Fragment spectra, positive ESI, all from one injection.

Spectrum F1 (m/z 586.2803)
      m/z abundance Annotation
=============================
 145.0610      1000 C5H9N2O3+
 261.1851       812 C17H25O2+
 277.1621       389 C17H25OS+
 421.2169       333
 243.1748       265 C17H23O+
  70.0291       206 C3H4NO+
 275.1465       190 C17H23OS+
  84.0446       152 C4H6NO+
 131.0858       145 C10H11+
 107.0494       134  C7H7O+
  91.0544       131   C7H7+
  99.0555       128 C4H7N2O+
  79.0545       123   C6H7+
 191.0529       122 C11H11OS+
-> Best ion formula, uncertain: C27H44N3O9S+. RT 9.8 min.

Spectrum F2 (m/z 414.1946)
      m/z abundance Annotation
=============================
 275.1643      1000 C17H23O3+
 205.1228       374 C13H17O2+
 181.1226       335 C11H17O2+
 139.0392       284 C7H7O3+
 200.0379       253 C8H10NO3S+
 122.0272       225 C3H8NO2S+
 223.1334       223 C13H19O3+
 129.0006       210 C5H5O2S+
  97.0286       209 C5H5O2+
 293.1754       196 C17H25O4+
 174.0587       140 C7H12NO2S+
 107.0493       128  C7H7O+
  81.0701       127   C6H9+
 179.1433       123 C12H19O+
-> Best ion formula, uncertain: C20H32NO6S+. RT 9.9 min.

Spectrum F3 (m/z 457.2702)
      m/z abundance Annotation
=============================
 145.1014      1000 C11H13+
 119.0857       492  C9H11+
 457.2712       457 precursor
 255.0978       424 C11H15N2O5+
 133.1014       410 C10H13+
 325.2277       219 C21H29N2O+
 191.1434       198 C13H19O+
 123.0555       194 C6H7N2O+
 201.1640       187 C15H21+
 109.1013       183  C8H13+
  95.0857       182  C7H11+
 123.1170       180  C9H15+
 137.0963       173 C9H13O+
 257.1135       154 C11H17N2O5+
-> Best ion formula, uncertain: C26H37N2O5+. RT 9.5 min.

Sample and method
Organism: Solanum lycopersicum
Instrument: Q Exactive
Study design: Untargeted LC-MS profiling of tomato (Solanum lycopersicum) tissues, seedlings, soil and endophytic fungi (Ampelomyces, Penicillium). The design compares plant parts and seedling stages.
Run details: extract: methanol-water (1:1); material: Skin; method: Scherzo column, positive ESI, Q Exactive
Title: Tomato Endophyte Positive Mode
Repository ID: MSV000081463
